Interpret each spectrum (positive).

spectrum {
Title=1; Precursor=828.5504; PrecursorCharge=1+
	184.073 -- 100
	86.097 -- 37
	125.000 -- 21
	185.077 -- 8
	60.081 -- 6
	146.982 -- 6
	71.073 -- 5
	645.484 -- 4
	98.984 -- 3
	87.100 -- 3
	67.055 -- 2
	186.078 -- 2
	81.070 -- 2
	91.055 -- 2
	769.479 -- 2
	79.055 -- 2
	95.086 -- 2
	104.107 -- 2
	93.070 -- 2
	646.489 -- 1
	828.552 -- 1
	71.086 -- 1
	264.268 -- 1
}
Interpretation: Best ion formula, uncertain: C46H80NNaO8P+. Estimated probability 0.85. Eluted at 4.6 min.
Peaks:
- m/z 828.552 C46H80NNaO8P+ precursor
- m/z 146.982 C2H5NaO4P+
- m/z 86.097 C5H12N+
- m/z 60.081 C3H10N+

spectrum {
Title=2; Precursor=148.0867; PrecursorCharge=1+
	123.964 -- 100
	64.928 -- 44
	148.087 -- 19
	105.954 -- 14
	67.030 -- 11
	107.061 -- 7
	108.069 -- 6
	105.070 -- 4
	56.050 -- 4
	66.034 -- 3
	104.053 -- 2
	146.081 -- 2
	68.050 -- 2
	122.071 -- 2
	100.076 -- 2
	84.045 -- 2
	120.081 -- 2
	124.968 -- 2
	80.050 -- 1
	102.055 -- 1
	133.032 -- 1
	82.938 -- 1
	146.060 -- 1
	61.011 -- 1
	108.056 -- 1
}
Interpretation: Best ion formula, uncertain: C8H10N3+. Some main peaks are unassigned, so the spectrum may be mixed. Eluted at 4.6 min.

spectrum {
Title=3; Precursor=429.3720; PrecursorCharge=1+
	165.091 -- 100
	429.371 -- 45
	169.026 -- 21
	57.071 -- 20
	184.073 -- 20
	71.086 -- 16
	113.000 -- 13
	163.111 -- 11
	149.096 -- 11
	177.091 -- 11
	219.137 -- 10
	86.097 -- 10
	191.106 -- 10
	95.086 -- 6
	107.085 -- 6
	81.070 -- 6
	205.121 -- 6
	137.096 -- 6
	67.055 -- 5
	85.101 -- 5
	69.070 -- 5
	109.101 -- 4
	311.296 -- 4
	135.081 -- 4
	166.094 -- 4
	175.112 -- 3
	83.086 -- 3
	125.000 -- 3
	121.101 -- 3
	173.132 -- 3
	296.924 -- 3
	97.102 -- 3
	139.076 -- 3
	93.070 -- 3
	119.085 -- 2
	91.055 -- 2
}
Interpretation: Fragments with one fitting formula: 107.085 C8H11+, 95.086 C7H11+, 86.097 C5H12N+, 85.101 C6H13+, 81.070 C6H9+, 71.086 C5H11+, 67.055 C5H7+, 57.071 C4H9+. Eluted at 4.7 min.

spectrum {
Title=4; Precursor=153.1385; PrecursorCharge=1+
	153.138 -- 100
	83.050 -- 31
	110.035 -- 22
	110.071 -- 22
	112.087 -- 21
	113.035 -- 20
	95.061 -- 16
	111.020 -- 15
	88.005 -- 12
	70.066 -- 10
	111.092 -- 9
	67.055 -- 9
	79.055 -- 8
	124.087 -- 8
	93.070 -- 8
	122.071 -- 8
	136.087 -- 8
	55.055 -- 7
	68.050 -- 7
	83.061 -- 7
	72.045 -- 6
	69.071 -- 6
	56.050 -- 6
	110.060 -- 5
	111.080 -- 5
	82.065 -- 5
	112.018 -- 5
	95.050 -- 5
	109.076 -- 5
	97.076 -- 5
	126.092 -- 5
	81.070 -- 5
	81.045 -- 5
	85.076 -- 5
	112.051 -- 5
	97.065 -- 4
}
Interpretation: The ion is C9H17N2+. This scan alone may not settle the call. Eluted at 4.8 min.

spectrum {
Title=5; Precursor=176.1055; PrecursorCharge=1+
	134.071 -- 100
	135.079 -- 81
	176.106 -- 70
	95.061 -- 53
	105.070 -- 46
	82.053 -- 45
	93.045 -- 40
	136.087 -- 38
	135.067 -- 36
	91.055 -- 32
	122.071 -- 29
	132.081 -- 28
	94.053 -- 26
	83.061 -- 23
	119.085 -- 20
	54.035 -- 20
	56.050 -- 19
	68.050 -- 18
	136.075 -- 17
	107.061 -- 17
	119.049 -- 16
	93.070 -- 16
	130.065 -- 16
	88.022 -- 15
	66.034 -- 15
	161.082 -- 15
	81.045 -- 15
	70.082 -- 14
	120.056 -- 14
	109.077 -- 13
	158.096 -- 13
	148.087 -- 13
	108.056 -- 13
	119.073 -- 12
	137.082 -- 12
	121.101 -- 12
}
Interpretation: Precursor loses H2O to 158.096, C2H6O to 130.065. Fragments with one fitting formula: 158.096 C11H12N+, 148.087 C8H10N3+, 136.087 C7H10N3+, 134.071 C7H8N3+, 132.081 C9H10N+, 130.065 C9H8N+, 122.071 C6H8N3+, 121.101 C9H13+, 120.056 C6H6N3+, 119.085 C9H11+, 109.077 C6H9N2+, 108.056 C5H6N3+, 107.061 C6H7N2+, 105.070 C8H9+, 93.070 C7H9+, 91.055 C7H7+, 83.061 C4H7N2+, 68.050 C4H6N+, 66.034 C4H4N+, 56.050 C3H6N+, 54.035 C3H4N+. Eluted at 4.6 min.

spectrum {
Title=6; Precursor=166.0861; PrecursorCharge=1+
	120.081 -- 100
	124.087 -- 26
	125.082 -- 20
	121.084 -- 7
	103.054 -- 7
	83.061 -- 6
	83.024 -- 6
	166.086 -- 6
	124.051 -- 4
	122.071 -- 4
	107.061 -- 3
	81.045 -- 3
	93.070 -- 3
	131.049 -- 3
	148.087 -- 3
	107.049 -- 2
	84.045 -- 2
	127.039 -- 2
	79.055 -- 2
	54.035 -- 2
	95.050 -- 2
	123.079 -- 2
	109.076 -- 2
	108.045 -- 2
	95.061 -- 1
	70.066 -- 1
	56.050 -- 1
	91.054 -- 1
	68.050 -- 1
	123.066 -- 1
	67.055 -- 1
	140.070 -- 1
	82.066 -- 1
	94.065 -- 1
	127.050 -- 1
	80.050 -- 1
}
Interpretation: Likely Phenylalanine, NC(Cc1ccccc1)C(=O)O (C9H11NO2, [M+H]+). Likely class: Carboxylic acids and derivatives. Estimated probability 0.88. Eluted at 4.5 min.
Ranked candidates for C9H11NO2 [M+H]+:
- Phenylalanine, NC(Cc1ccccc1)C(=O)O (0.88)
- something else (0.12)
Peaks:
- m/z 166.086 C9H12NO2+ precursor
- m/z 120.081 C8H10N+ phenylalanine immonium
- m/z 103.054 C8H7+ (CH5NO2 lost)

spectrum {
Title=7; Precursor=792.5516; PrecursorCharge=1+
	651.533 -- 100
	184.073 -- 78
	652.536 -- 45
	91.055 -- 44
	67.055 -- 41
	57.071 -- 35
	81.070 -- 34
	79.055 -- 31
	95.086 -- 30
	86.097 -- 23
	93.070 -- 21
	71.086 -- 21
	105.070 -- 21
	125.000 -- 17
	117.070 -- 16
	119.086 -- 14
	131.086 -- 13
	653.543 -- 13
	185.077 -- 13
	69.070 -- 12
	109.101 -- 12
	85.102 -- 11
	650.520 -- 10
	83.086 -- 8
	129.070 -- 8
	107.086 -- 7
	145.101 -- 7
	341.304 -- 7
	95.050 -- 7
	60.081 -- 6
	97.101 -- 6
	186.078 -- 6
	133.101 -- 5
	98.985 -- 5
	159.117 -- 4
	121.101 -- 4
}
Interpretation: The ion is C45H79NO8P+. Likely class: Glycerophospholipids. Estimated probability 0.98. Eluted at 4.7 min.
Peaks:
- m/z 341.304 C21H41O3+
- m/z 184.073 C5H15NO4P+
- m/z 159.117 C12H15+
- m/z 145.101 C11H13+
- m/z 133.101 C10H13+
- m/z 131.086 C10H11+
- m/z 129.070 C10H9+
- m/z 125.000 C2H6O4P+
- m/z 121.101 C9H13+
- m/z 119.086 C9H11+
- m/z 117.070 C9H9+
- m/z 109.101 C8H13+
- m/z 107.086 C8H11+
- m/z 105.070 C8H9+
- m/z 98.985 H4O4P+
- m/z 97.101 C7H13+
- m/z 95.086 C7H11+
- m/z 95.050 C6H7O+
- m/z 93.070 C7H9+
- m/z 91.055 C7H7+
- m/z 86.097 C5H12N+
- m/z 85.102 C6H13+
- m/z 83.086 C6H11+
- m/z 81.070 C6H9+
- m/z 79.055 C6H7+
- m/z 71.086 C5H11+
- m/z 69.070 C5H9+
- m/z 67.055 C5H7+
- m/z 60.081 C3H10N+
- m/z 57.071 C4H9+

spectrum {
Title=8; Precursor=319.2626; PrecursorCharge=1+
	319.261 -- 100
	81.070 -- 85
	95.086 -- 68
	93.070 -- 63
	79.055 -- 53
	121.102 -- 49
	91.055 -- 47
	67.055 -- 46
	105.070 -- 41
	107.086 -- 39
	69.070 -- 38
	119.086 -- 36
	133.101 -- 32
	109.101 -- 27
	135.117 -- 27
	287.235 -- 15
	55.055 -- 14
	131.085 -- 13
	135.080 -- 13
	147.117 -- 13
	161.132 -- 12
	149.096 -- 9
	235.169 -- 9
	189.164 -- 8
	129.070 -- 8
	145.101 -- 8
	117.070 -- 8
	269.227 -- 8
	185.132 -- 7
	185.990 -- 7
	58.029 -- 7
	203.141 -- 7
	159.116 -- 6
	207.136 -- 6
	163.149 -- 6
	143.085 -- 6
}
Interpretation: Tentative formulas, best first: C21H35O2+ (score 0.90, explains 97%). Top candidate: [M+H]+ of C21H34O2. Assuming C21H35O2+: fragments: 269.227 C20H29+, 235.169 C15H23O2+, 189.164 C14H21+, 163.149 C12H19+, 161.132 C12H17+, 159.116 C12H15+, 149.096 C10H13O+, 147.117 C11H15+, 145.101 C11H13+, 143.085 C11H11+, 135.117 C10H15+, 135.080 C9H11O+, 133.101 C10H13+, 131.085 C10H11+, 129.070 C10H9+, 121.102 C9H13+, 119.086 C9H11+, 117.070 C9H9+, 109.101 C8H13+, 107.086 C8H11+, 105.070 C8H9+, 95.086 C7H11+, 93.070 C7H9+, 91.055 C7H7+, 81.070 C6H9+, 79.055 C6H7+, 69.070 C5H9+, 67.055 C5H7+, 55.055 C4H7+. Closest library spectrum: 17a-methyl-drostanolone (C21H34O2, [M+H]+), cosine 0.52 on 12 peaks; too weak to name it. Eluted at 4.7 min.

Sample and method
Species: Mus musculus
Instrument: Q Exactive Plus
Treatment: uninfected, no treatment
Method: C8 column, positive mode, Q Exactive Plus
Time: 17 days after infection
Strain: C3H/HeJ
Material: liver
Health: healthy
Title: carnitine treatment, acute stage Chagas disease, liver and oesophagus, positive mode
